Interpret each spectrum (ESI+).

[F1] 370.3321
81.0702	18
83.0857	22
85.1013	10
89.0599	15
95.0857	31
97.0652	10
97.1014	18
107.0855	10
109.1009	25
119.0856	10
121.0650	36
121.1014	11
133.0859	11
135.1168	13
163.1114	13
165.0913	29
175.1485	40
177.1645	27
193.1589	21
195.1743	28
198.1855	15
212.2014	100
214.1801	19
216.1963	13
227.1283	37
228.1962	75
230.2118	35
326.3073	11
Tentative composition C22H44NO3+. (p = 0.88). Elutes at 11.2 min.
Peaks: 230.2118 C13H28NO2+ | 228.1962 C13H26NO2+ | 216.1963 C12H26NO2+ | 214.1801 C12H24NO2+ | 212.2014 C13H26NO+ | 198.1855 C12H24NO+ | 195.1743 C13H23O+ | 193.1589 C13H21O+ | 177.1645 C13H21+ | 175.1485 C13H19+ | 165.0913 C10H13O2+ | 163.1114 C11H15O+ | 135.1168 C10H15+ | 121.1014 C9H13+ | 121.0650 C8H9O+ | 119.0856 C9H11+ | 109.1009 C8H13+ | 107.0855 C8H11+ | 97.1014 C7H13+ | 97.0652 C6H9O+ | 95.0857 C7H11+ | 85.1013 C6H13+ | 83.0857 C6H11+ | 81.0702 C6H9+

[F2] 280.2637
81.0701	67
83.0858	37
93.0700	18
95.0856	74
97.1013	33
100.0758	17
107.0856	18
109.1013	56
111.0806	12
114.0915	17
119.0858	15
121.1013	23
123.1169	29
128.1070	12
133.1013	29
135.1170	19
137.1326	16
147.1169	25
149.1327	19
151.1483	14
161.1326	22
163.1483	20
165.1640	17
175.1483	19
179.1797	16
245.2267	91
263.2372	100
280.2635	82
Likely the lipid FA 18:2 amide (C18H33NO, [M+H]+). (p = 0.79). Elutes at 11.0 min.
Peaks: 280.2635 precursor | 263.2372 C18H31O+ loss of NH3 | 245.2267 C18H29+ loss of H2O + NH3 | 179.1797 C13H23+ | 165.1640 C12H21+ | 163.1483 C12H19+ | 151.1483 C11H19+ | 149.1327 C11H17+ | 147.1169 C11H15+ | 137.1326 C10H17+ | 135.1170 C10H15+ | 133.1013 C10H13+ | 128.1070 C7H14NO+ | 123.1169 C9H15+ | 121.1013 C9H13+ | 119.0858 C9H11+ | 114.0915 C6H12NO+ | 111.0806 C7H11O+ | 109.1013 C8H13+ | 107.0856 C8H11+ | 100.0758 C5H10NO+ | 97.1013 C7H13+ | 95.0856 C7H11+ | 93.0700 C7H9+ | 83.0858 C6H11+ | 81.0701 C6H9+

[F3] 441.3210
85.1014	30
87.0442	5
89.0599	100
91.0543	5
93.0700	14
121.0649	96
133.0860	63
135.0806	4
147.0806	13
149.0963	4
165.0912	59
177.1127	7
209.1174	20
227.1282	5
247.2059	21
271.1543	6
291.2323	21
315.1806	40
[M+H]+ of C25H44O6; a weak lead is CCCCCCCCCc1ccc(OCCOCCOCCOCCOCCO)cc1 or something close to it. Class: Benzene and substituted derivatives. (p = 0.51). Elutes at 10.8 min.
Peaks: 315.1806 C16H27O6+ | 291.2323 C19H31O2+ | 271.1543 C14H23O5+ | 247.2059 C17H27O+ | 227.1282 C12H19O4+ | 209.1174 C12H17O3+ | 165.0912 C10H13O2+ | 149.0963 C10H13O+ | 147.0806 C10H11O+ | 135.0806 C9H11O+ | 121.0649 C8H9O+ | 93.0700 C7H9+ | 91.0543 C7H7+ | 87.0442 C4H7O2+ | 85.1014 C6H13+
Candidates for C25H44O6 [M+H]+, with the chance of each: CCCCCCC(C)(C)c1ccc(OCCOCCOCCOCCOCCO)cc1: 23% | CCCCCCCCCc1ccc(OCCOCCOCCOCCOCCO)cc1: 22% | something else: 55%

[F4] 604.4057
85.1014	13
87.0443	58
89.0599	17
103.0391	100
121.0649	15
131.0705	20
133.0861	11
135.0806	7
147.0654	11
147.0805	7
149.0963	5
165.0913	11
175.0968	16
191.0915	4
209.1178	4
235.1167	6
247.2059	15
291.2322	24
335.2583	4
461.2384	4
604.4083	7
[M+NH4]+ of C31H54O10; a weak lead is CCCCCCCCCc1ccc(OCCOCCOCCOCCOCCOCCOCCOCC(=O)O)cc1 or something close to it. Class: Phenol ethers. (p = 0.53). Elutes at 10.7 min.
Peaks: 604.4083 precursor | 461.2384 C22H37O10+ | 335.2583 C21H35O3+ | 291.2322 C19H31O2+ | 247.2059 C17H27O+ | 209.1178 C12H17O3+ | 191.0915 C8H15O5+ | 175.0968 C8H15O4+ | 165.0913 C10H13O2+ | 149.0963 C10H13O+ | 147.0805 C10H11O+ | 147.0654 C6H11O4+ | 135.0806 C9H11O+ | 133.0861 C6H13O3+ | 131.0705 C6H11O3+ | 121.0649 C8H9O+ | 103.0391 C4H7O3+ | 89.0599 C4H9O2+ | 87.0443 C4H7O2+ | 85.1014 C6H13+
Candidates for C31H54O10 [M+NH4]+, with the chance of each: CCCCCCCCCc1ccc(OCCOCCOCCOCCOCCOCCOCCOCC(=O)O)cc1: 39% | CCC(C)CCC(CC)c1ccc(OCCOCCOCCOCCOCCOCCOCCOCC(=O)O)cc1: 5% | CCCCCCC(C)(C)c1ccc(OCCOCCOCCOCCOCCOCCOCCOCC(=O)O)cc1 (in silico): 3% | something else: 53%

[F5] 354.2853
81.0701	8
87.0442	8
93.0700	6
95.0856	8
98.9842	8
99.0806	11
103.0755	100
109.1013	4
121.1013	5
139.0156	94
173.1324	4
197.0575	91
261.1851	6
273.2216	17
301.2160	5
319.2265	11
Tentative composition C17H40NO6+. A better scan would help confirm this. Elutes at 9.9 min.

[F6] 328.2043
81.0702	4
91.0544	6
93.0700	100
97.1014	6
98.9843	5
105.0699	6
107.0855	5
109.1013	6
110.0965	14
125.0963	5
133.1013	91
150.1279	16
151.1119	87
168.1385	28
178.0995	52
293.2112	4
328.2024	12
Small ions: 168.1385 C10H18NO+, 151.1119 C10H15O+, 150.1279 C10H16N+, 133.1013 C10H13+, 110.0965 C7H12N+, 109.1013 C8H13+, 107.0855 C8H11+, 105.0699 C8H9+, 97.1014 C7H13+, 93.0700 C7H9+, 91.0544 C7H7+. Formula: undetermined. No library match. Elutes at 9.9 min.

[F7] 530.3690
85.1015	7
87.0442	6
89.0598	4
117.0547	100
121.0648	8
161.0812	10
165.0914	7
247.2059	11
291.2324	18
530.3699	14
[M+NH4]+ of C28H48O8; a weak lead is CCCCCCCCCc1ccc(OCCOCCOCCOCCOCCOCC(=O)OC)cc1 or something close to it. (p = 0.52). Elutes at 11.0 min.
Peaks: 530.3699 precursor | 291.2324 C19H31O2+ | 247.2059 C17H27O+ | 165.0914 C10H13O2+ | 161.0812 C7H13O4+ | 121.0648 C8H9O+ | 117.0547 C5H9O3+ | 87.0442 C4H7O2+ | 85.1015 C6H13+
Candidates for C28H48O8 [M+NH4]+, with the chance of each: CCCCCCCCCc1ccc(OCCOCCOCCOCCOCCOCC(=O)OC)cc1: 27% | CCCCCCC(C)(C)c1ccc(OCCOCCOCCOCCOCCOCC(=O)OC)cc1 (in silico): 9% | something else: 64%

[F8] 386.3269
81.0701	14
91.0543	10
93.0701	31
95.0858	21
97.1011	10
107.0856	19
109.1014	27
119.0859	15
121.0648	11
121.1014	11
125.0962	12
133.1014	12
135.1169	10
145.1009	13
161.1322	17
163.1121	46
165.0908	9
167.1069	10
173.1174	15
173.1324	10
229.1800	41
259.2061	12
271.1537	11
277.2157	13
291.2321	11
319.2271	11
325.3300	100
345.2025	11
Tentative composition C22H44NO4+. (p = 0.53). Elutes at 10.3 min.
Peaks: 291.2321 C19H31O2+ loss of C3H13NO2 | 229.1800 C13H25O3+ | 173.1324 C13H17+ | 173.1174 C9H17O3+ | 167.1069 C10H15O2+ | 165.0908 C10H13O2+ | 163.1121 C11H15O+ | 161.1322 C12H17+ | 145.1009 C11H13+ | 135.1169 C10H15+ | 133.1014 C10H13+ | 125.0962 C8H13O+ | 121.1014 C9H13+ | 121.0648 C8H9O+ | 119.0859 C9H11+ | 109.1014 C8H13+ | 107.0856 C8H11+ | 97.1011 C7H13+ | 95.0858 C7H11+ | 93.0701 C7H9+ | 91.0543 C7H7+ | 81.0701 C6H9+

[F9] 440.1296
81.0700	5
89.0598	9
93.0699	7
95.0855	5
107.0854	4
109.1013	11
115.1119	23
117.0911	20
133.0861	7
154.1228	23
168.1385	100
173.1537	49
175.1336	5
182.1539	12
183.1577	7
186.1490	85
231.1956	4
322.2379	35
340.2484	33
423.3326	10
Small ions: 173.1537 C10H21O2+, 168.1385 C10H18NO+, 154.1228 C9H16NO+, 133.0861 C6H13O3+, 117.0911 C6H13O2+, 115.1119 C7H15O+, 109.1013 C8H13+, 93.0699 C7H9+, 89.0598 C4H9O2+. Tentative formulas, best first: C14H28NNaO11P+ (score 0.22, explains 79%). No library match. Elutes at 10.1 min.

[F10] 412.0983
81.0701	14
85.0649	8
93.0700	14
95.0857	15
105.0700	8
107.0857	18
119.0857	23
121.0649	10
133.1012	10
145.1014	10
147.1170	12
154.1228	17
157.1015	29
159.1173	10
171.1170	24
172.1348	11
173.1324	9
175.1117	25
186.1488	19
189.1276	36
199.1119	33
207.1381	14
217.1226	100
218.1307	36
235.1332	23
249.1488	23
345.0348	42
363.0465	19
Small ions: 173.1324 C13H17+, 171.1170 C13H15+, 159.1173 C12H15+, 157.1015 C12H13+, 154.1228 C9H16NO+, 147.1170 C11H15+, 145.1014 C11H13+, 133.1012 C10H13+, 121.0649 C8H9O+, 119.0857 C9H11+, 107.0857 C8H11+, 105.0700 C8H9+, 95.0857 C7H11+, 93.0700 C7H9+, 85.0649 C5H9O+, 81.0701 C6H9+. Formula: undetermined. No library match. Elutes at 10.1 min.

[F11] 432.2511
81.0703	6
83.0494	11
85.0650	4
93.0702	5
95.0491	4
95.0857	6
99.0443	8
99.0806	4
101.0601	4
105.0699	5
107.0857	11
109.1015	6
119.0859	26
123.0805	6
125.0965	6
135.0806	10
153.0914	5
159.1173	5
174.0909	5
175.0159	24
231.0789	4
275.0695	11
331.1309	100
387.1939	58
Precursor loses C2H7N to 387.1939. Tentative formulas, best first: C21H39NO6P+ (score 0.54, explains 92%). Assuming C21H39NO6P+: main product ions: 387.1939 C19H32O6P+, 331.1309 C15H24O6P+, 231.0789 C10H16O4P+, 175.0159 C6H8O4P+, 174.0909 C11H12NO+, 159.1173 C12H15+, 153.0914 C9H13O2+, 135.0806 C9H11O+, 125.0965 C8H13O+, 123.0805 C8H11O+, 119.0859 C9H11+, 109.1015 C8H13+, 107.0857 C8H11+, 105.0699 C8H9+, 101.0601 C5H9O2+, 99.0806 C6H11O+, 99.0443 C5H7O2+, 95.0857 C7H11+, 95.0491 C6H7O+, 93.0702 C7H9+, 85.0650 C5H9O+, 83.0494 C5H7O+, 81.0703 C6H9+. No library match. Elutes at 9.7 min.

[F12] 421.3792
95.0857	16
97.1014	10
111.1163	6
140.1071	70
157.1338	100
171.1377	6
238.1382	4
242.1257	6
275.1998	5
Tentative composition C26H49N2O2+. (p = 0.69). Elutes at 11.3 min.
Peaks: 171.1377 C10H19O2+ | 157.1338 C8H17N2O+ | 140.1071 C8H14NO+ | 111.1163 C8H15+ | 97.1014 C7H13+ | 95.0857 C7H11+

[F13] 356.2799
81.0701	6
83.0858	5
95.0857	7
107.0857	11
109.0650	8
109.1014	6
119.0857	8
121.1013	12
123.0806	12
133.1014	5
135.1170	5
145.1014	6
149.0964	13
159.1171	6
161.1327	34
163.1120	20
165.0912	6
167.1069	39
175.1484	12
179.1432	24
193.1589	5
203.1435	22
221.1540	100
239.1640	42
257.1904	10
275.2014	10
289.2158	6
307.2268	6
Likely formula C20H34O4 ([M+NH4]+, ion C20H38NO4+). (p = 0.96). Elutes at 10.1 min.
Peaks: 307.2268 C19H31O3+ loss of CH7NO | 289.2158 C19H29O2+ loss of CH9NO2 | 275.2014 C18H27O2+ loss of C2H11NO2 | 257.1904 C18H25O+ loss of C2H13NO3 | 239.1640 C14H23O3+ | 193.1589 C13H21O+ | 179.1432 C12H19O+ | 175.1484 C13H19+ | 167.1069 C10H15O2+ | 165.0912 C10H13O2+ | 163.1120 C11H15O+ | 161.1327 C12H17+ | 159.1171 C12H15+ | 149.0964 C10H13O+ | 145.1014 C11H13+ | 135.1170 C10H15+ | 133.1014 C10H13+ | 123.0806 C8H11O+ | 121.1013 C9H13+ | 119.0857 C9H11+ | 109.1014 C8H13+ | 109.0650 C7H9O+ | 107.0857 C8H11+ | 95.0857 C7H11+ | 83.0858 C6H11+ | 81.0701 C6H9+

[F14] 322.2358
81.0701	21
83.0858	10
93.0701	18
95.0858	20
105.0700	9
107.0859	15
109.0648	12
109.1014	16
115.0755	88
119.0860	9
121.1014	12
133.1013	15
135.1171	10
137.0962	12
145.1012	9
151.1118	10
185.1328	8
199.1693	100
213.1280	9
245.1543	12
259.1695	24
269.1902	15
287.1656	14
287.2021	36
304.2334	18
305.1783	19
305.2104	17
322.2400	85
Precursor loses NH3 to 305.2104. Small ions: 151.1118 C10H15O+, 145.1012 C11H13+, 137.0962 C9H13O+, 133.1013 C10H13+, 121.1014 C9H13+, 119.0860 C9H11+, 115.0755 C6H11O2+, 109.1014 C8H13+, 109.0648 C7H9O+, 107.0859 C8H11+, 105.0700 C8H9+, 95.0858 C7H11+, 93.0701 C7H9+, 83.0858 C6H11+, 81.0701 C6H9+. Formula: undetermined. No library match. Elutes at 9.6 min.

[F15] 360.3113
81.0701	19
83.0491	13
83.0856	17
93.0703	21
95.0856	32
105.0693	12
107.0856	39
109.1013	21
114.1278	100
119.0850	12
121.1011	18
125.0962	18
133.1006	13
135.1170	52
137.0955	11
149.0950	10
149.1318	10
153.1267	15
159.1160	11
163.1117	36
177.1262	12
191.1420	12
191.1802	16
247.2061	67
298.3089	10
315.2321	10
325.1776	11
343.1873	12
Tentative composition C20H42NO4+. A better scan would help confirm this. (p = 0.82). Elutes at 9.8 min.
Peaks: 247.2061 C17H27O+ | 191.1802 C14H23+ | 163.1117 C11H15O+ | 153.1267 C10H17O+ | 149.1318 C11H17+ | 137.0955 C9H13O+ | 135.1170 C10H15+ | 133.1006 C10H13+ | 125.0962 C8H13O+ | 121.1011 C9H13+ | 119.0850 C9H11+ | 109.1013 C8H13+ | 107.0856 C8H11+ | 105.0693 C8H9+ | 95.0856 C7H11+ | 93.0703 C7H9+ | 83.0856 C6H11+ | 83.0491 C5H7O+ | 81.0701 C6H9+

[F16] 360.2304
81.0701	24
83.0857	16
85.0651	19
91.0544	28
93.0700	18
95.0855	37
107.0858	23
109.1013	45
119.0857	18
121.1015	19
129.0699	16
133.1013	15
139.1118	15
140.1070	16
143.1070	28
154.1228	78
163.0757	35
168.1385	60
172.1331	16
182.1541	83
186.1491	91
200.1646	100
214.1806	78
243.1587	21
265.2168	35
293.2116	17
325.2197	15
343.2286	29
Small ions: 172.1331 C9H18NO2+, 168.1385 C10H18NO+, 154.1228 C9H16NO+, 143.1070 C8H15O2+, 140.1070 C8H14NO+, 139.1118 C9H15O+, 133.1013 C10H13+, 129.0699 C10H9+, 121.1015 C9H13+, 119.0857 C9H11+, 109.1013 C8H13+, 107.0858 C8H11+, 95.0855 C7H11+, 93.0700 C7H9+, 91.0544 C7H7+, 85.0651 C5H9O+, 83.0857 C6H11+, 81.0701 C6H9+. Commonly read as 91.0544 (benzyl or tropylium), though other structures fit. Tentative formulas, best first: C18H35NO4P+ (score 0.24, explains 100%). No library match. Elutes at 10.4 min.

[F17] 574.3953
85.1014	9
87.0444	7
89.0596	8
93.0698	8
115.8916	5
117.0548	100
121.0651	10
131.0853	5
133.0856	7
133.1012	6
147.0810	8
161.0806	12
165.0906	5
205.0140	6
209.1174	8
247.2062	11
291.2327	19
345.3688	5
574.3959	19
[M+NH4]+ of C30H52O9; a weak lead is CCCCCCCCCc1ccc(OCCOCCOCCOCCOCCOCCOCC(=O)OC)cc1 or something close to it. Class: Phenol ethers. (p = 0.52). Elutes at 11.0 min.
Peaks: 574.3959 precursor | 291.2327 C19H31O2+ | 247.2062 C17H27O+ | 209.1174 C12H17O3+ | 165.0906 C10H13O2+ | 161.0806 C7H13O4+ | 147.0810 C10H11O+ | 133.1012 C10H13+ | 133.0856 C6H13O3+ | 131.0853 C10H11+ | 121.0651 C8H9O+ | 117.0548 C5H9O3+ | 93.0698 C7H9+ | 89.0596 C4H9O2+ | 87.0444 C4H7O2+ | 85.1014 C6H13+
Candidates for C30H52O9 [M+NH4]+, with the chance of each: CCCCCCCCCc1ccc(OCCOCCOCCOCCOCCOCCOCC(=O)OC)cc1: 41% | CCCCCCCCCc1ccc(OCCOCCOCCOCCOCCOCCOCCC(=O)O)cc1: 19% | something else: 40%

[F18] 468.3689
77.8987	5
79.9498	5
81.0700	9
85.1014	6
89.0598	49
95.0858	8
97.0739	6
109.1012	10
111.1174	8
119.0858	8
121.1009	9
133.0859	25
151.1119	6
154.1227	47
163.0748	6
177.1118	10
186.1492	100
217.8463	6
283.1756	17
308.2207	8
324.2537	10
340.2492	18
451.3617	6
Tentative composition C27H50NO5+. (p = 0.74). Elutes at 11.1 min.
Peaks: 340.2492 C19H34NO4+ | 324.2537 C19H34NO3+ | 186.1492 C10H20NO2+ | 163.0748 C10H11O2+ | 154.1227 C9H16NO+ | 151.1119 C10H15O+ | 121.1009 C9H13+ | 119.0858 C9H11+ | 111.1174 C8H15+ | 109.1012 C8H13+ | 95.0858 C7H11+ | 85.1014 C6H13+ | 81.0700 C6H9+

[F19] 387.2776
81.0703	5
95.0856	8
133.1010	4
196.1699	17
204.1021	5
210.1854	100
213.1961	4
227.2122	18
Small ions: 95.0856 C7H11+, 81.0703 C6H9+. Tentative formulas, best first: C20H40N2O3P+ (score 0.09, explains 91%). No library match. Elutes at 10.0 min.

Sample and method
Source given for the study: environmental samples
Instrument: Q Exactive
Study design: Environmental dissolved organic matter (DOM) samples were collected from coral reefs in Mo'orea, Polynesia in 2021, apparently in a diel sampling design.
Material: reef water dissolved organic matter
Setting: coral reef
Study: Moorea2021 Diel PearlJam Recharge
Keywords: Coral reefs, DOM
Repository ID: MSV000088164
